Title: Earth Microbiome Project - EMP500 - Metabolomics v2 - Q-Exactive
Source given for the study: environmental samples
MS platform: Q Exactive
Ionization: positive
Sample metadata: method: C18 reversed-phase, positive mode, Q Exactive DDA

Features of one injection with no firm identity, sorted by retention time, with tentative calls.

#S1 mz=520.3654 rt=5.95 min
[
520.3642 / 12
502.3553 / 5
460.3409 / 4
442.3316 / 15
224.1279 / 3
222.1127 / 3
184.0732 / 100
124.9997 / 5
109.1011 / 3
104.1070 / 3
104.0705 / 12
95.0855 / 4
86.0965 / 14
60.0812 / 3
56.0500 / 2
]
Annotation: Low-mass fragments fit 104.0705 C4H10NO2+, 86.0965 C5H12N+. Formula candidates: C27H54NO6S+ (80% of fragment height). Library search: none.

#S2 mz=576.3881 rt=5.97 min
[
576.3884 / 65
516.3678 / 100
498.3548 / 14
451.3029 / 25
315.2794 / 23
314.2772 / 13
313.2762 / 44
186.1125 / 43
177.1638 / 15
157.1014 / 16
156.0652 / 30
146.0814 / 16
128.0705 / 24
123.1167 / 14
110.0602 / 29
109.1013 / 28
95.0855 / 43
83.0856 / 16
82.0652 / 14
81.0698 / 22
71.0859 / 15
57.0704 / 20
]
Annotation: Losses from the precursor: C2H4O2 to 516.3678. Low-mass fragments fit 157.1014 C12H13+, 156.0652 C7H10NO3+, 146.0814 C6H12NO3+, 128.0705 C6H10NO2+, 110.0602 C6H8NO+, 109.1013 C8H13+, 95.0855 C7H11+, 83.0856 C6H11+, 82.0652 C5H8N+, 81.0698 C6H9+, 71.0859 C5H11+. Formula candidates: C33H54NO7+ (86% of fragment height). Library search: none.

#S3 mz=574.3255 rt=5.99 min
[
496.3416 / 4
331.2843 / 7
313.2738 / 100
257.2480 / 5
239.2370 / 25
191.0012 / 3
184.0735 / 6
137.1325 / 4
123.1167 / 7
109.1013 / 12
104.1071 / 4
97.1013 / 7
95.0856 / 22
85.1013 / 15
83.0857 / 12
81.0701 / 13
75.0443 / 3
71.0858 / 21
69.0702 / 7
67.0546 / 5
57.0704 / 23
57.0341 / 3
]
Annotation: Tentatively the lipid SQMG 16:0 (C25H48O11S, [M+NH4]+). (p = 0.58).
Annotated peaks: 57.0704: C4H9+; 67.0546: C5H7+; 69.0702: C5H9+; 71.0858: C5H11+; 81.0701: C6H9+; 83.0857: C6H11+; 85.1013: C6H13+; 95.0856: C7H11+; 97.1013: C7H13+; 109.1013: C8H13+; 239.2370: C16H31O+; 257.2480: C16H33O2+; 313.2738: C19H37O3+; 331.2843: C19H39O4+

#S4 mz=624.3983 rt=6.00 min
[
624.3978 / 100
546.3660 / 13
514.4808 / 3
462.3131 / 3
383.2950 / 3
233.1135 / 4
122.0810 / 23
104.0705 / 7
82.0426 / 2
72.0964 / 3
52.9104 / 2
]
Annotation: Low-mass fragments fit 122.0810 C4H12NO3+, 104.0705 C4H10NO2+. No confident formula. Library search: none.

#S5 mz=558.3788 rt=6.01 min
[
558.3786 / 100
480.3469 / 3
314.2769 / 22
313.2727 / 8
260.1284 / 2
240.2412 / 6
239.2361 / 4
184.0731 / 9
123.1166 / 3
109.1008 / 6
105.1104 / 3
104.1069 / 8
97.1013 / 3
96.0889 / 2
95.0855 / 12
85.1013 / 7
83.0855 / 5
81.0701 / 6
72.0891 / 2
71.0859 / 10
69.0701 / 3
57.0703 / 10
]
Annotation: Low-mass fragments fit 109.1008 C8H13+, 104.1069 C5H14NO+, 97.1013 C7H13+, 95.0855 C7H11+, 85.1013 C6H13+, 83.0855 C6H11+, 81.0701 C6H9+, 71.0859 C5H11+, 69.0701 C5H9+, 57.0703 C4H9+. No confident formula. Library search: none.

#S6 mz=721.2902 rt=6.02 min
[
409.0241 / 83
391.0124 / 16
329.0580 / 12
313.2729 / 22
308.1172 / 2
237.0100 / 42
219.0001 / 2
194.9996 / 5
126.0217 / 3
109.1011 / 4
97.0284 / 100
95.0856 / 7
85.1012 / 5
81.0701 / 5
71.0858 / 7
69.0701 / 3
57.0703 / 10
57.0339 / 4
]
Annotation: Low-mass fragments fit 97.0284 C5H5O2+, 95.0856 C7H11+, 71.0858 C5H11+, 57.0703 C4H9+. No confident formula. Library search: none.

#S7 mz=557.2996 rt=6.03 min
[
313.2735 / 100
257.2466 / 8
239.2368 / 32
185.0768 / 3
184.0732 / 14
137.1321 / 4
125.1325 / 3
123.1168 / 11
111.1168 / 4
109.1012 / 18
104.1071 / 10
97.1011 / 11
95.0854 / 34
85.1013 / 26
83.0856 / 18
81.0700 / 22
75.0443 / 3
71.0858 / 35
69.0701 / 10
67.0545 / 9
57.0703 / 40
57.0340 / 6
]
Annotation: Probably SQMG 16:0, C25H48O11S, as [M+H]+. (p = 0.73).
Annotated peaks: 57.0340: C3H5O+; 57.0703: C4H9+; 67.0545: C5H7+; 69.0701: C5H9+; 71.0858: C5H11+; 81.0700: C6H9+; 83.0856: C6H11+; 85.1013: C6H13+; 95.0854: C7H11+; 97.1011: C7H13+; 109.1012: C8H13+; 184.0732: C9H12O4+•; 239.2368: C16H31O+; 257.2466: C16H33O2+; 313.2735: C19H37O3+

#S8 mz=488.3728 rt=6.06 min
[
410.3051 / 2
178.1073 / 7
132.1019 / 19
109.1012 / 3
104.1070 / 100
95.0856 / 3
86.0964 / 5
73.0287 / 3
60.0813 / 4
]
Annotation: Best ion formula, uncertain: C30H50NO4+. (p = 0.81).
Annotated peaks: 60.0813: C3H10N+; 86.0964: C5H12N+; 104.1070: C5H14NO+; 132.1019: C6H14NO2+; 178.1073: C7H16NO4+
